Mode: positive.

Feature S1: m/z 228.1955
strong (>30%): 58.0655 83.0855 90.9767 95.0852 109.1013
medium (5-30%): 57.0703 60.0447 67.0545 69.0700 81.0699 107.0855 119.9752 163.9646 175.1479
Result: Composition C13H26NO2+; not identified further. (p = 1.00). RT 9.0 min.
Peak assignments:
- 57.0703 C4H9+
- 58.0655 C3H8N+
- 60.0447 C2H6NO+
- 67.0545 C5H7+
- 69.0700 C5H9+
- 81.0699 C6H9+
- 83.0855 C6H11+
- 95.0852 C7H11+
- 107.0855 C8H11+
- 109.1013 C8H13+
- 175.1479 C13H19+ (loss of 2 H2O + NH3)

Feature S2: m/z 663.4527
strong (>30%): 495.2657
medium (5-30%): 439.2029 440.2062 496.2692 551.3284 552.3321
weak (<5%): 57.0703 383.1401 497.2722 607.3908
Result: [M+H]+ of C42H63O4P, probably Tris(2,4-di-tert-butylphenyl)phosphate, CC(C)(C)c1ccc(OP(=O)(Oc2ccc(C(C)(C)C)cc2C(C)(C)C)Oc2ccc(C(C)(C)C)cc2C(C)(C)C)c(C(C)(C)C)c1. Class: Organic phosphoric acids and derivatives. (p = 0.83). RT 9.0 min.
Structure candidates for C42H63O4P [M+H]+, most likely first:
- Tris(2,4-di-tert-butylphenyl)phosphate, CC(C)(C)c1ccc(OP(=O)(Oc2ccc(C(C)(C)C)cc2C(C)(C)C)Oc2ccc(C(C)(C)C)cc2C(C)(C)C)c(C(C)(C)C)c1: 0.83
- not listed: 0.17
Peak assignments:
- 439.2029 C26H32O4P+
- 495.2657 C30H40O4P+
- 551.3284 C34H48O4P+

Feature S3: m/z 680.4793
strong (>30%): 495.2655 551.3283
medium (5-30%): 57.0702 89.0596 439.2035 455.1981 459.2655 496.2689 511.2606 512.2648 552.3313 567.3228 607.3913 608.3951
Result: [M+NH4]+ of C42H63O4P; a weak lead is Tris(2,4-di-tert-butylphenyl)phosphate, CC(C)(C)c1ccc(OP(=O)(Oc2ccc(C(C)(C)C)cc2C(C)(C)C)Oc2ccc(C(C)(C)C)cc2C(C)(C)C)c(C(C)(C)C)c1 or something close to it. (p = 0.53). RT 9.0 min.
Structure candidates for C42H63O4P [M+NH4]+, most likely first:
- Tris(2,4-di-tert-butylphenyl)phosphate, CC(C)(C)c1ccc(OP(=O)(Oc2ccc(C(C)(C)C)cc2C(C)(C)C)Oc2ccc(C(C)(C)C)cc2C(C)(C)C)c(C(C)(C)C)c1: 0.13
- tris(3,5-ditert-butylphenyl) phosphate, CC(C)(C)c1cc(OP(=O)(Oc2cc(C(C)(C)C)cc(C(C)(C)C)c2)Oc2cc(C(C)(C)C)cc(C(C)(C)C)c2)cc(C(C)(C)C)c1: 0.03
- not listed: 0.84
Peak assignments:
- 57.0702 C4H9+
- 439.2035 C26H32O4P+
- 459.2655 C27H40O4P+
- 495.2655 C30H40O4P+
- 551.3283 C34H48O4P+
- 607.3913 C38H56O4P+ (loss of C4H11N)

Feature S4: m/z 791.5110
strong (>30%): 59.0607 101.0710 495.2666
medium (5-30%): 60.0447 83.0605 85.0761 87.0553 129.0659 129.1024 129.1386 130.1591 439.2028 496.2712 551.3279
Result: Small ions: 130.1591 C8H20N+, 129.1386 C7H17N2+, 129.1024 C6H13N2O+, 129.0659 C5H9N2O2+, 101.0710 C4H9N2O+, 87.0553 C3H7N2O+, 85.0761 C4H9N2+, 83.0605 C4H7N2+, 60.0447 C2H6NO+, 59.0607 C2H7N2+. RT 9.1 min.

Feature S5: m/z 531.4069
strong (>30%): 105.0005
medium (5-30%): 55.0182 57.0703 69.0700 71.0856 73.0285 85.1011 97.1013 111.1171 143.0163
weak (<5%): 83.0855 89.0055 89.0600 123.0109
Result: Likely CCCCCCCCCCCCOC(=O)CCSCCC(=O)OCCCCCCC(O)CCCCC or a close isomer (C30H58O5S, [M+H]+). Class: Carboxylic acids and derivatives. (p = 0.86). RT 9.1 min.
Structure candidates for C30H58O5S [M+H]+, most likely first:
- Didodecyl 3,3'-sulphinylbispropionate, CCCCCCCCCCCCOC(=O)CC[S+]([O-])CCC(=O)OCCCCCCCCCCCC: 0.30
- CCCCCCCCCCCCOC(=O)CCSCCC(=O)OCCCCCCC(O)CCCCC: 0.05
- CCCCCCCCCCCCOC(=O)CCSCC(O)C(=O)OCCCCCCCCCCCC: 0.04
- CC(C)CCCCCCCCCOC(=O)CC[S+]([O-])CCC(=O)OCCCCCCCCCC(C)C (in silico): 0.03
- CCCCCCCCCCCCOC(=O)CCSCCC(=O)OCCCCCCCCCCCCO (in silico): 0.03
- not listed: 0.55
Peak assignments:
- 55.0182 C3H3O+
- 57.0703 C4H9+
- 69.0700 C5H9+
- 71.0856 C5H11+
- 73.0285 C3H5O2+
- 83.0855 C6H11+
- 85.1011 C6H13+
- 89.0055 C3H5OS+
- 97.1013 C7H13+
- 105.0005 C3H5O2S+
- 111.1171 C8H15+
- 123.0109 C3H7O3S+
- 143.0163 C6H7O2S+

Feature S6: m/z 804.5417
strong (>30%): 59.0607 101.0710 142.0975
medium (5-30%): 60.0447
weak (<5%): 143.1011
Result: Small ions: 142.0975 C6H12N3O+, 101.0710 C4H9N2O+, 60.0447 C2H6NO+, 59.0607 C2H7N2+. RT 9.1 min.

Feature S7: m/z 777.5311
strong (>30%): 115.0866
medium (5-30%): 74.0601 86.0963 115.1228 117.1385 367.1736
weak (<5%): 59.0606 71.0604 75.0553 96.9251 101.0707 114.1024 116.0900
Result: Small ions: 117.1385 C6H17N2+, 115.1228 C6H15N2+, 115.0866 C5H11N2O+, 86.0963 C5H12N+, 74.0601 C3H8NO+. RT 9.1 min.

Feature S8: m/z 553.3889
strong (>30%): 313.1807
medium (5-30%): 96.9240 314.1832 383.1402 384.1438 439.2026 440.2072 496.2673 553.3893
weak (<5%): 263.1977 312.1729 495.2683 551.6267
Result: Ion formula probably C30H58NaO5S+. (p = 0.71). RT 9.1 min.
Structure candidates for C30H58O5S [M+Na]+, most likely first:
- Didodecyl 3,3'-sulphinylbispropionate, CCCCCCCCCCCCOC(=O)CC[S+]([O-])CCC(=O)OCCCCCCCCCCCC: 0.37
- not listed: 0.63
Peak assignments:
- 313.1807 C15H30NaO3S+
- 553.3893 C30H58NaO5S+ precursor

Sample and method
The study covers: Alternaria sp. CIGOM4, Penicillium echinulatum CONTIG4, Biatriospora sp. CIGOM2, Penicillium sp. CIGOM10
Mass spectrometer: Q Exactive Plus
Study design: Fungal strains isolated from deep-sea sediments of the Gulf of Mexico were grown on rice medium under different temperature, light and salinity conditions (OSMAC) to explore their chemistry and antimicrobial potential. Extracts were profiled by LC-MS/MS and molecular networking.
Material: rice culture organic extract
Study: CIGOM SELECTED 15 g 20210726 MASSIVE
MassIVE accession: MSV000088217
